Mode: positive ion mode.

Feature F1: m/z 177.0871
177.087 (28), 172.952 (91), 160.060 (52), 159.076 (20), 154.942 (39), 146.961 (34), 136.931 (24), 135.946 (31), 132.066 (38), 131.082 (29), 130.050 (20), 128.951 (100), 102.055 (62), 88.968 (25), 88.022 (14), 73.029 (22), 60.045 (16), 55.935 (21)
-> Tentative composition C6H13N2O4+. Much of the strong signal is not assigned to this ion. RT = 0.7 min

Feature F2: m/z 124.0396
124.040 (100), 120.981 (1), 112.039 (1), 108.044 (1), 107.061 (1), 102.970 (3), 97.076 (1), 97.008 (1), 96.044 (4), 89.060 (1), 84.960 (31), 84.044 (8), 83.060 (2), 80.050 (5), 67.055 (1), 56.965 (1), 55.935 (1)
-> Composition C6H6NO2+; not identified further. A better scan would help confirm this. RT = 0.7 min

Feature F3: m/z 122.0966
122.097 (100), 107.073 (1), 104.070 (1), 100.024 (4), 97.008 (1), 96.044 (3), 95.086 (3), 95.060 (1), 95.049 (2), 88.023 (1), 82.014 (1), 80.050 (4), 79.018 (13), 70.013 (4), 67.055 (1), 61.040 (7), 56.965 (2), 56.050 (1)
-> Tentative composition C8H12N+. A better scan would help confirm this. RT = 0.7 min

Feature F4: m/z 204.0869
160.133 (58), 159.969 (25), 158.081 (100, C7H12NO3+ loss of CH2O2), 146.962 (18), 145.074 (18), 141.959 (38), 130.050 (43, C5H8NO3+ loss of C3H6O2), 128.951 (40), 114.091 (14, C6H12NO+ loss of C2H2O4), 113.964 (20), 102.055 (45, C4H8NO2+), 100.076 (11, C5H10NO+), 99.068 (12), 88.039 (15, C3H6NO2+), 86.060 (11, C4H8NO+), 72.045 (11, C3H6NO+), 70.065 (15, C4H8N+), 69.034 (17, C4H5O+)
-> Tentative composition C8H14NO5+. RT = 0.7 min

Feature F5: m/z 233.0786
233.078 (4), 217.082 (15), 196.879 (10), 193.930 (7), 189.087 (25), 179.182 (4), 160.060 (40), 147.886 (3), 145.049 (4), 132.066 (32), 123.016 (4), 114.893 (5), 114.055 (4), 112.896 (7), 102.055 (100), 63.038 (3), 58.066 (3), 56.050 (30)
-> Small ions: 132.066 C5H10NO3+, 102.055 C4H8NO2+, 56.050 C3H6N+. RT = 0.6 min

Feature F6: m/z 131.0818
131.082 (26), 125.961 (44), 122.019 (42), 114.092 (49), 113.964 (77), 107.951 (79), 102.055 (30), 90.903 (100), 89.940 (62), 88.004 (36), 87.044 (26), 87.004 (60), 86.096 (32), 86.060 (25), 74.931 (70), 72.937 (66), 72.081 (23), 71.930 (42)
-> Tentative composition C5H11N2O2+. Possibly formed in the source. Much of the strong signal is not assigned to this ion. RT = 0.7 min

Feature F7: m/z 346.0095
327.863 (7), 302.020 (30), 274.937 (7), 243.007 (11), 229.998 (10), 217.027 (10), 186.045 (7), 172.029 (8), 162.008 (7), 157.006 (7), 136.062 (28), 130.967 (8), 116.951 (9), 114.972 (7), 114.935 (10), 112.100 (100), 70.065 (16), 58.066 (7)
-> Precursor loses CO2 to 302.020. Small ions: 70.065 C4H8N+, 58.066 C3H8N+. RT = 0.7 min

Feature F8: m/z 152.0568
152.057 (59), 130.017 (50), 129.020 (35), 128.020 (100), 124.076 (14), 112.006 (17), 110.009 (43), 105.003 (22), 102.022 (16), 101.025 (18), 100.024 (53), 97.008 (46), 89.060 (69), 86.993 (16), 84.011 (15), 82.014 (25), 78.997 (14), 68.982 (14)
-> Composition C5H6N5O+; not identified further. Much of the strong signal is not assigned to this ion. RT = 0.7 min

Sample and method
MS platform: Q Exactive
Study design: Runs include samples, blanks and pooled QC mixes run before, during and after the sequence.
Data set: Laboratory UC Berkeley Metabolomics
Keywords: metabolomics, LC/MS
